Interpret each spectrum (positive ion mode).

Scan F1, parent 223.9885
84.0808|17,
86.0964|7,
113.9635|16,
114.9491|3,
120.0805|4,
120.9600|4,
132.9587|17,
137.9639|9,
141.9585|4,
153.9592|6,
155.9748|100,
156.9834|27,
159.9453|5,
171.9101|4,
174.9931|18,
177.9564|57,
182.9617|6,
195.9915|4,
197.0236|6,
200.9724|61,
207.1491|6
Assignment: Reads as inorganic or metal-containing ion. Retention time: 0.7 min.

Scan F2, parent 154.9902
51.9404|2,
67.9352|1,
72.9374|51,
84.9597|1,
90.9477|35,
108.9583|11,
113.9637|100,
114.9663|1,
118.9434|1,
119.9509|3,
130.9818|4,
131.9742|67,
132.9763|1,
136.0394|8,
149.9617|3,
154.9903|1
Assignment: Reads as inorganic or metal-containing ion. Retention time: 0.7 min.

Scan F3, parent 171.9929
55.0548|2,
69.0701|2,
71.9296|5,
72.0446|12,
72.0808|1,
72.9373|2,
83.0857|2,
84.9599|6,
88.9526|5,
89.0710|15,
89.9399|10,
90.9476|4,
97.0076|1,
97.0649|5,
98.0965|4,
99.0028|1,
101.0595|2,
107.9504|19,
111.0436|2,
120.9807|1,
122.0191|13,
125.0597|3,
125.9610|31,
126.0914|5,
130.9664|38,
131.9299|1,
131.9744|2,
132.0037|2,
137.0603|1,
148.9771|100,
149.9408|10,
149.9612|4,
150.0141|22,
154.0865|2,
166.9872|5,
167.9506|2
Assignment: Reads as inorganic or metal-containing ion. Retention time: 0.7 min.

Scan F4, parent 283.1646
60.0908|2,
83.0604|16 "C4H7N2+",
89.0598|3,
101.0599|4 "C5H9O2+",
137.0200|2,
183.1126|18 "C9H15N2O2+",
283.1647|100 "precursor"
Assignment: Tentative composition C14H23N2O4+. Retention time: 0.8 min.
Chance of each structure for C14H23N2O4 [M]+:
  Cc1n(CCCCC(=O)O)cc[n+]1CCCCC(=O)O (in silico) 16%
  something else 84%

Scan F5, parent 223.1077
72.0810|2,
84.0811|2,
86.0964|2,
113.9642|1,
114.9483|1,
120.0808|100 "C8H10N+",
121.0839|2,
129.1023|1,
132.9586|4,
137.9643|2,
146.1446|1,
149.0592|1,
155.9747|22,
156.9820|4,
159.9460|1,
166.0863|53 "C9H12NO2+ loss of C2H3NO",
167.0896|4,
174.9929|2,
176.9809|2,
177.1024|19 "C10H13N2O+ loss of CH2O2",
177.9562|16,
199.9965|2,
200.9727|14,
223.1080|2 "precursor"
Assignment: [M+H]+ of C11H14N2O3; probably Glycyl-phenylalanine, NCC(=O)NC(Cc1ccccc1)C(=O)O or a near isomer. Retention time: 0.7 min.
Chance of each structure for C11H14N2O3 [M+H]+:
  Glycyl-phenylalanine, NCC(=O)NC(Cc1ccccc1)C(=O)O 88%
  something else 12%

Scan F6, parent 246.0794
54.9423|5,
72.0810|11 "C4H10N+",
84.0809|8 "C5H10N+",
86.0965|33 "C5H12N+",
98.8582|4,
110.0232|7 "C5H4NO2+",
130.0892|5,
141.1025|10,
166.0861|7 "C9H12NO2+ loss of CH4O2S",
182.0642|45 "C9H12NOS+ loss of CH2O2 + H2O",
187.1087|8,
210.0586|27 "C10H12NO2S+ loss of 2 H2O",
212.0920|11 "C10H14NO4+ loss of H2S",
228.0688|100 "C10H14NO3S+ loss of H2O",
229.0717|5,
229.1567|5,
234.0480|5
Assignment: Likely formula C10H15NO4S ([M+H]+, ion C10H16NO4S+). Retention time: 0.8 min.

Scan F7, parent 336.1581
60.0450|6 "C2H6NO+",
72.0810|10 "C4H10N+",
86.0965|6 "C5H12N+",
116.0709|9 "C5H10NO2+",
150.0592|12 "C5H12NO2S+",
159.1128|100 "C7H15N2O2+",
187.1066|10
Assignment: Tentatively Ser-Val-Met, CSCCC(NC(=O)C(NC(=O)C(N)CO)C(C)C)C(=O)O or a related isomer (C13H25N3O5S, [M+H]+). Retention time: 0.7 min.
Chance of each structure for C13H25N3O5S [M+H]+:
  Ser-Val-Met, CSCCC(NC(=O)C(NC(=O)C(N)CO)C(C)C)C(=O)O 62%
  something else 38%

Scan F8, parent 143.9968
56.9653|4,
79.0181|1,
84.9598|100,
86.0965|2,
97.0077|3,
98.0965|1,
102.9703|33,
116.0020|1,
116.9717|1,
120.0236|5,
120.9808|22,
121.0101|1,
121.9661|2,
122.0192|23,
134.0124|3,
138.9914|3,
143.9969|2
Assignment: Reads as inorganic or metal-containing ion. Retention time: 0.6 min.

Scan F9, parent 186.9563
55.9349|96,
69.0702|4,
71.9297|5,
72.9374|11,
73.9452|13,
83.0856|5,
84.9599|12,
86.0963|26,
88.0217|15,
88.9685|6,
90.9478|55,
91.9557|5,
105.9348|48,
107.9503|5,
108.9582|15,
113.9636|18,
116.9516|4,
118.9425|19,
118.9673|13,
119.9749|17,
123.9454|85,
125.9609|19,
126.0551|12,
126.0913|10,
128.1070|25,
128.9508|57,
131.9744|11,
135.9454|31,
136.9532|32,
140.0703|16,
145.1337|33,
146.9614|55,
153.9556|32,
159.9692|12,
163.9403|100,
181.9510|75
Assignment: Reads as inorganic or metal-containing ion. Retention time: 0.7 min.

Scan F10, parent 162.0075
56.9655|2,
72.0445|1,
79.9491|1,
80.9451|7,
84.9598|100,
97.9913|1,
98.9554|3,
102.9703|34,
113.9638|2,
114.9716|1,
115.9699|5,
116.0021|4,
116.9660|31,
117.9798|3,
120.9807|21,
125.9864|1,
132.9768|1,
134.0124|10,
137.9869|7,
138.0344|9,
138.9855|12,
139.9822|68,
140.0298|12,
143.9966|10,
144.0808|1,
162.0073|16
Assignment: Reads as inorganic or metal-containing ion. Retention time: 0.8 min.

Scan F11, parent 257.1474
70.0656|5 "C4H8N+",
72.0811|4 "C4H10N+",
75.9414|4,
79.9549|3,
84.0811|6 "C5H10N+",
84.9600|5,
86.0965|7 "C5H12N+",
89.0597|7 "C4H9O2+",
133.0861|10 "C6H13O3+",
140.0684|100 "C5H11NNaO2+",
145.0762|4,
157.1084|5,
160.1210|4,
190.8701|4,
228.1822|8,
239.0858|21,
239.1491|6,
257.1469|20 "precursor"
Assignment: Tentative composition C10H22N2NaO4+. A better scan would help confirm this. Retention time: 0.8 min.

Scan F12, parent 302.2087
62.0605|2,
69.0701|3,
70.0656|3,
71.0020|1,
72.0811|39 "C4H10N+",
81.0703|2,
84.0809|11 "C5H10N+",
86.0965|100 "C5H12N+",
87.0552|2,
87.0999|2,
102.0913|43 "C5H12NO+",
116.0699|3,
123.1165|12 "C9H15+",
128.1069|2,
129.1030|2,
130.0858|2,
161.1983|2,
184.0966|2,
185.1649|57 "C10H21N2O+",
189.1238|9 "C8H17N2O3+",
213.1605|16 "C11H21N2O2+ loss of C3H7NO2",
223.1069|5,
269.1146|2
Assignment: Tentative composition C14H28N3O4+. Retention time: 0.7 min.
Chance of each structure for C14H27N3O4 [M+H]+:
  Leu-Val-Ala, CC(C)CC(N)C(=O)NC(C(=O)NC(C)C(=O)O)C(C)C 9%
  Leu-Ala-Val, CC(C)CC(N)C(=O)NC(C)C(=O)NC(C(=O)O)C(C)C 8%
  Ile-Val-Ala, CCC(C)C(N)C(=O)NC(C(=O)NC(C)C(=O)O)C(C)C 6%
  Val-Leu-Ala, CC(C)CC(NC(=O)C(N)C(C)C)C(=O)NC(C)C(=O)O 6%
  Val-Ile-Ala, CCC(C)C(NC(=O)C(N)C(C)C)C(=O)NC(C)C(=O)O 6%
  something else 65%

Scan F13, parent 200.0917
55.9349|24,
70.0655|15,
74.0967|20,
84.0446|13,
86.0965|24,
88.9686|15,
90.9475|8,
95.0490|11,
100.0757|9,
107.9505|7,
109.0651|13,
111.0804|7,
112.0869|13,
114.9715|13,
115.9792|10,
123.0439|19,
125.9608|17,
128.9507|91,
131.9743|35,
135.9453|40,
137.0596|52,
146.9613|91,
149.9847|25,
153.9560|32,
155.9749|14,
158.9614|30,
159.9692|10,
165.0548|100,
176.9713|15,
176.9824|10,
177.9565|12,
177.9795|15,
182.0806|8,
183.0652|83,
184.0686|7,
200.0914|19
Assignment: Tentative composition C9H14NO4+. Much of the strong signal is not assigned to this ion. Retention time: 0.7 min.

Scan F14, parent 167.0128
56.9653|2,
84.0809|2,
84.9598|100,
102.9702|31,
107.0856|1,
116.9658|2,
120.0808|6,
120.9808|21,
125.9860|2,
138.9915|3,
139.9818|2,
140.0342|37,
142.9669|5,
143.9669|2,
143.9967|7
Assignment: Reads as calcium adduct ion (CaC5H7N2O2+). Retention time: 0.7 min.

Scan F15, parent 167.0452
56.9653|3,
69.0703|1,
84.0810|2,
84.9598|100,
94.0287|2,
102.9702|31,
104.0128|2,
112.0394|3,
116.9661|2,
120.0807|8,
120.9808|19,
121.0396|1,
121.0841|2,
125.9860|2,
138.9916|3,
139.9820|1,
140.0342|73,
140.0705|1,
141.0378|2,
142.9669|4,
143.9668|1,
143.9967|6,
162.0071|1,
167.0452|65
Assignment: Tentative composition C7H7N2O3+. The call may need more than this one scan. Much of the strong signal is not assigned to this ion. Retention time: 0.7 min.

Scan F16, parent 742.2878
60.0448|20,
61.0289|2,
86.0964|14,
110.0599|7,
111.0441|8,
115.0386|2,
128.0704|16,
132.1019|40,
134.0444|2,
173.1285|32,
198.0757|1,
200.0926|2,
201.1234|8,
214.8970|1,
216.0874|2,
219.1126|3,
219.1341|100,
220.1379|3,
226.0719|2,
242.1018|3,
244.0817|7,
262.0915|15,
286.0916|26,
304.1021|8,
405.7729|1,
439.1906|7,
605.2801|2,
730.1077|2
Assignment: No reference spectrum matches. Tentative formulas, best first: C29H48N3O19+ (96% of fragment height). Low-mass fragments fit 173.1285 C8H17N2O2+, 132.1019 C6H14NO2+, 128.0704 C6H10NO2+, 111.0441 C6H7O2+, 110.0599 C6H8NO+, 86.0964 C5H12N+, 60.0448 C2H6NO+. Retention time: 0.6 min.

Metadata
Source: Rattus norvegicus
MS platform: maXis
Preparation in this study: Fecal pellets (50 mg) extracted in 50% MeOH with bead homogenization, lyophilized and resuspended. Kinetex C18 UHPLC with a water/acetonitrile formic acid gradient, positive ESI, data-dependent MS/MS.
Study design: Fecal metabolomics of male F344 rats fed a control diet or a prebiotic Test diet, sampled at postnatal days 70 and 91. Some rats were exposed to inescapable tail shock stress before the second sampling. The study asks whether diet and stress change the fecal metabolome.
Material: feces
Method: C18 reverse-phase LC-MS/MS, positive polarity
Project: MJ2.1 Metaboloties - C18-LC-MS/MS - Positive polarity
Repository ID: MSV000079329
